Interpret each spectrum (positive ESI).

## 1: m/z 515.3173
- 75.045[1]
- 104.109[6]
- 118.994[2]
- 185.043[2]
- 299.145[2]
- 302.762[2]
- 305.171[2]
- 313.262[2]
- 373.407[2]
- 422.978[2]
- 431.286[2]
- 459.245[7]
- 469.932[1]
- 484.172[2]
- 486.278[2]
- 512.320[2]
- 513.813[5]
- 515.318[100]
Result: Best ion formula, uncertain: C25H48NaO9+. Another ion of the same compound would help confirm this. Observed at 6.1 min.

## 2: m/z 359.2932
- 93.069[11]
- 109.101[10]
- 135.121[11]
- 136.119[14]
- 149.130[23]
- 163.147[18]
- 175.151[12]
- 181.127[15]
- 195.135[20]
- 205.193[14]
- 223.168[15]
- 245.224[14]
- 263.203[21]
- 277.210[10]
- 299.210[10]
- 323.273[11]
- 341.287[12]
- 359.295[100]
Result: Best ion formula, uncertain: C24H39O2+. Observed at 6.1 min.

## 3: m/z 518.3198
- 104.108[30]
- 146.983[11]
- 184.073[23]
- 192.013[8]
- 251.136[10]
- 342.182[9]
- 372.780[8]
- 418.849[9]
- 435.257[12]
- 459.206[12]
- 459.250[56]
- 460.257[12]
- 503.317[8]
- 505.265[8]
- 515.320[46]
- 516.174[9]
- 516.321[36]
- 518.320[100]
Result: A weak lead: LPC 16:0, C24H50NO7P, [M+Na]+. Observed at 6.2 min.

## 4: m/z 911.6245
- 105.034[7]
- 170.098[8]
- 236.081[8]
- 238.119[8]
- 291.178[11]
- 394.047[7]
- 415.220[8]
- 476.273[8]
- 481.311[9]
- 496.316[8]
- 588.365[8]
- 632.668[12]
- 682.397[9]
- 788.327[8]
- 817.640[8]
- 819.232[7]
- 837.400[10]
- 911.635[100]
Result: Best ion formula, uncertain: C45H92NaO16+. Another ion of the same compound would help confirm this. Observed at 6.2 min.

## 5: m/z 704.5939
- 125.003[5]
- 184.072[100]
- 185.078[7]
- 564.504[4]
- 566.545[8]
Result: Ranked ion formulas (unconfirmed): C40H83NO6P+ 0.46. Observed at 6.2 min.

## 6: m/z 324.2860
- 247.241[7] (C18H31+ (loss of C2H7NO2))
- 253.269[6]
- 264.267[100] (C18H34N+ (loss of C2H4O2))
- 265.272[11]
- 294.276[7] (C19H36NO+ (loss of CH2O))
- 295.283[5]
- 306.279[20] (C20H36NO+ (loss of H2O))
Result: A weak lead: Cer 20:1;O2, C20H39NO3, [M+H-H2O]+. (p = 0.59). Observed at 6.2 min.

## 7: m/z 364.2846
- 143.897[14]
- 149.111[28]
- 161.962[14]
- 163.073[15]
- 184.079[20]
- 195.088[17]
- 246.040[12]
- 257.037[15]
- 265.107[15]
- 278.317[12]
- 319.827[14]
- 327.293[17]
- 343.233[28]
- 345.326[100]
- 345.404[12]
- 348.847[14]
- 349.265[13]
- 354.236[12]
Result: The ion is C20H39NNaO3+. Another ion of the same compound would help confirm this. Observed at 6.2 min.

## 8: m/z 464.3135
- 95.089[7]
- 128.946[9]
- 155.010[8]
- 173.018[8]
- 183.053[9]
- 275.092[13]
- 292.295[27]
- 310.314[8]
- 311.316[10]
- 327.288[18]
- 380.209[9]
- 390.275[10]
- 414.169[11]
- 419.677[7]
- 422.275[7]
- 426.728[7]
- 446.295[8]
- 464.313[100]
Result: The ion is C23H47NO6P+. This scan alone may not settle the call. Observed at 6.3 min.

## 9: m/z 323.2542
- 81.074[3]
- 83.088[2]
- 97.065[2] (C6H9O+)
- 121.101[2] (C9H13+)
- 135.115[2]
- 139.110[2]
- 149.131[2]
- 153.125[2]
- 157.122[3] (C9H17O2+ (loss of C9H19NaO))
- 163.148[2] (C12H19+ (loss of C6H17NaO3))
- 167.143[2] (C11H19O+ (loss of C7H17NaO2))
- 177.162[2]
- 247.240[4]
- 265.251[10]
- 266.257[1]
- 283.262[18] (C18H35O2+ (loss of HNaO))
- 284.266[3]
- 323.254[100] (C18H36NaO3+ precursor)
Result: Best ion formula, uncertain: C18H36NaO3+. (p = 0.85). Observed at 6.3 min.

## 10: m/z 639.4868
- 321.207[22] (C19H29O4+)
- 322.219[5]
- 339.220[100]
- 340.223[18]
- 357.229[84] (C19H33O6+)
- 358.232[20]
- 375.241[54] (C19H35O7+)
- 376.248[11]
- 639.489[92] (C36H67N2O7+ precursor)
Result: Best ion formula, uncertain: C36H67N2O7+. The call may need more than this one scan. (p = 0.64). Observed at 6.3 min.
Structure candidates for C36H66N2O7 [M+H]+, most likely first: CC(C)CCCCCCCC=CCCC(=O)OC(CCCCCCCCCCC(C)C)CC(=O)NCC(=O)NC(CO)C(=O)O (0.16); CCCCCC=CCCCCCCCC(=O)OC(CCCCCCCC)CCCCCCC(=O)NCC(=O)NC(CO)C(=O)O (0.06); other (0.78)

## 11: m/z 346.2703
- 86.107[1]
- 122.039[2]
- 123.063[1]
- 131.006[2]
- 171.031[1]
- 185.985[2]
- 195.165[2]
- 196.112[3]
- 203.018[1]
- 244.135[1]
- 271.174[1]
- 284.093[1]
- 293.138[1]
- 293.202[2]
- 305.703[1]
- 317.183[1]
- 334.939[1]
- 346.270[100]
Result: Best ion formula, uncertain: C22H36NO2+. This scan alone may not settle the call. Observed at 6.4 min.

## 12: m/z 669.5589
- 165.990[7]
- 167.985[7]
- 184.069[12]
- 263.082[7]
- 264.271[8] (C18H34N+)
- 320.074[7]
- 335.268[8]
- 346.273[100]
- 347.272[44]
- 350.306[7] (C22H40NO2+)
- 369.289[7] (C22H38N2NaO+)
- 371.259[13]
- 372.270[14]
- 380.264[7]
- 499.269[8]
- 551.143[7]
- 622.029[7]
- 633.486[7]
Result: Best ion formula, uncertain: C40H74N2NaO4+. This scan alone may not settle the call. (p = 0.72). Observed at 6.4 min.

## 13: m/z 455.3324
- 109.099[6]
- 115.035[6] (C3H8NaO3+)
- 198.053[6]
- 282.271[7]
- 313.233[7] (C16H34NaO4+ (loss of C8H14O2))
- 313.275[100] (C19H37O3+ (loss of C5H11NaO3))
- 314.285[7]
- 315.243[6]
- 321.212[7]
- 339.214[7] (C17H32NaO5+ (loss of C7H16O))
- 365.054[6]
- 393.252[7]
- 417.434[6]
- 432.764[8]
- 436.284[15]
- 453.300[7]
- 453.376[9]
- 455.334[77] (C24H48NaO6+ precursor)
Result: Best ion formula, uncertain: C24H48NaO6+. This scan alone may not settle the call. (p = 0.74). Observed at 6.4 min.

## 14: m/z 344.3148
- 81.070[19] (C6H9+)
- 95.082[7]
- 102.058[15]
- 106.049[7] (C3H8NO3+)
- 109.108[10]
- 120.937[8]
- 121.022[9]
- 137.136[8]
- 163.079[12]
- 188.956[7]
- 266.285[45] (C18H36N+ (loss of C2H6O3))
- 284.291[22] (C18H38NO+ (loss of C2H4O2))
- 309.240[10]
- 319.204[11]
- 326.230[8]
- 326.303[100] (C20H40NO2+ (loss of H2O))
- 327.310[32]
- 344.314[15] (C20H42NO3+ precursor)
Result: A weak lead: Cer 20:0;O2, C20H41NO3, [M+H]+. (p = 0.56). Observed at 6.4 min.

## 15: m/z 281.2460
- 81.073[14]
- 83.087[41] (C6H11+ (loss of C12H22O2))
- 85.066[10] (C5H9O+ (loss of C13H24O))
- 95.089[14]
- 97.100[22] (C7H13+ (loss of C11H20O2))
- 107.086[21] (C8H11+ (loss of C10H22O2))
- 109.102[18] (C8H13+ (loss of C10H20O2))
- 111.116[27] (C8H15+ (loss of C10H18O2))
- 123.117[19] (C9H15+ (loss of C9H18O2))
- 129.094[8]
- 141.130[100]
- 181.155[14]
- 189.162[12]
- 207.175[12] (C14H23O+ (loss of C4H10O))
- 253.253[58] (C17H33O+ (loss of CO))
- 263.235[16] (C18H31O+ (loss of H2O))
- 265.251[9]
- 272.119[10]
Result: Best ion formula, uncertain: C18H33O2+. (p = 0.84). Observed at 6.5 min.

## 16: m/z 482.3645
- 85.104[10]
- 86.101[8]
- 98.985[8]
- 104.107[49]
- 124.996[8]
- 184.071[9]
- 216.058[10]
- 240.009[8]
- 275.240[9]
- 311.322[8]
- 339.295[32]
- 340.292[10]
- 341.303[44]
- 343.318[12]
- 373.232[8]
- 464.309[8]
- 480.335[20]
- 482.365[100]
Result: Best ion formula, uncertain: C24H53NO6P+. This scan alone may not settle the call. Observed at 6.5 min.

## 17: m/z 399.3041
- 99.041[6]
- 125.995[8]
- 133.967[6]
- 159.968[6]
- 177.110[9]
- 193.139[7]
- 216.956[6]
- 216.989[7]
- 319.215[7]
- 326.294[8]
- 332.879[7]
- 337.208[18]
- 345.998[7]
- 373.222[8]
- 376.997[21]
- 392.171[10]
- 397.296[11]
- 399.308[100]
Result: Best ion formula, uncertain: C21H44NaO5+. Another ion of the same compound would help confirm this. Observed at 6.5 min.

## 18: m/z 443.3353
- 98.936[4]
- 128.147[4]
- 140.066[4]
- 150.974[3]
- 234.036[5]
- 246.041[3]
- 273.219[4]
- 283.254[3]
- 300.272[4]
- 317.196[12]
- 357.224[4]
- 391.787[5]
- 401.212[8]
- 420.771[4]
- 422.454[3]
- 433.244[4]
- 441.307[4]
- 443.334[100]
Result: Best ion formula, uncertain: C23H48NaO6+. Another ion of the same compound would help confirm this. Observed at 6.6 min.

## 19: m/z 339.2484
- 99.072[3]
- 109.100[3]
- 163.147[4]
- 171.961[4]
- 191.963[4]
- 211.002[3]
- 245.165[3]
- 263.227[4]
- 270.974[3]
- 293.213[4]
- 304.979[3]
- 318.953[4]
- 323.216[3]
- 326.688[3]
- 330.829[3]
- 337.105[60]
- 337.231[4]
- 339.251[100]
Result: Best ion formula, uncertain: C20H35O4+. This scan alone may not settle the call. Observed at 6.6 min.

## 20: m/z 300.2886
- 84.091[2]
- 84.911[1]
- 95.088[1]
- 97.102[1] (C7H13+)
- 141.161[1]
- 163.109[2]
- 233.106[1]
- 239.235[4] (C16H31O+ (loss of C2H7NO))
- 280.135[1]
- 282.276[10] (C18H36NO+ (loss of H2O))
- 283.226[2]
- 283.262[11] (C18H35O2+ (loss of NH3))
- 284.267[5]
- 291.180[2]
- 298.248[1]
- 298.273[2]
- 298.308[3]
- 300.289[100] (C18H38NO2+ precursor)
Result: C18H38NO2+; most likely C18H37NO2 as [M+H]+. No structure assigned. (p = 0.79). Observed at 6.6 min.
Structure candidates for C18H37NO2 [M+H]+, most likely first: Palmitoylethanolamide, CCCCCCCCCCCCCCCC(=O)NCCO (0.26); other (0.74)

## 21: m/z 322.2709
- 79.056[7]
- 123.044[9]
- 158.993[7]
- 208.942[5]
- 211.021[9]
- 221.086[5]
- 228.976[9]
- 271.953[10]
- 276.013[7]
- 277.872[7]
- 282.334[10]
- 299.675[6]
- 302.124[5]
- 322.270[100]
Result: Best ion formula, uncertain: C20H36NO2+. This scan alone may not settle the call. Observed at 6.6 min.

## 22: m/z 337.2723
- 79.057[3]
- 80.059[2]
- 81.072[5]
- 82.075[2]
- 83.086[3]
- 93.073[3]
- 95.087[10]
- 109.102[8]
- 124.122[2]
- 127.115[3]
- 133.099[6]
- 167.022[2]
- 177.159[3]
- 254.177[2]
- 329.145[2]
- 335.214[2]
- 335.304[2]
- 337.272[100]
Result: The ion is C21H37O3+. Observed at 6.7 min.

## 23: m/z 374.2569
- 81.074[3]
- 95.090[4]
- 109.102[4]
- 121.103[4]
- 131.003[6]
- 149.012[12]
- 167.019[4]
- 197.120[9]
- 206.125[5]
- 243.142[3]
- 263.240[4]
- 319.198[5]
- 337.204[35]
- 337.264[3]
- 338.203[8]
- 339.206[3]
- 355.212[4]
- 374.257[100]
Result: Fragments with one fitting formula: 109.102 C8H13+. Observed at 6.7 min.

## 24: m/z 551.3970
- 131.001[6]
- 149.006[4]
- 206.124[8]
- 243.140[9]
- 319.193[5]
- 337.203[38]
- 338.209[6]
- 355.215[5] (C18H32N2O3P+ (loss of C13H24O))
- 374.257[100]
- 374.761[43]
- 375.257[7]
Result: Best ion formula, uncertain: C31H56N2O4P+. Another ion of the same compound would help confirm this. (p = 0.50). Observed at 6.7 min.

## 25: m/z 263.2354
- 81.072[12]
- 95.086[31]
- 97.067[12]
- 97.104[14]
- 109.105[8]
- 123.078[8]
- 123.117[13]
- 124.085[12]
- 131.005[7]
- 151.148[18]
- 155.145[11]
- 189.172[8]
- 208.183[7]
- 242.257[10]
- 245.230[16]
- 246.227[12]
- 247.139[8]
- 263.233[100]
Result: The ion is C18H31O+. May be an in-source fragment. Observed at 6.7 min.

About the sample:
Organism or sample type: Homo sapiens
Acquired on: impact
Clinical group: healthy
Extract: ethanol-water (9:1)
Time: day 24
Method: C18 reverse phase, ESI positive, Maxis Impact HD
Material: feces
Data set: Malawi Legume Study
Tags: Stool, metabolomics
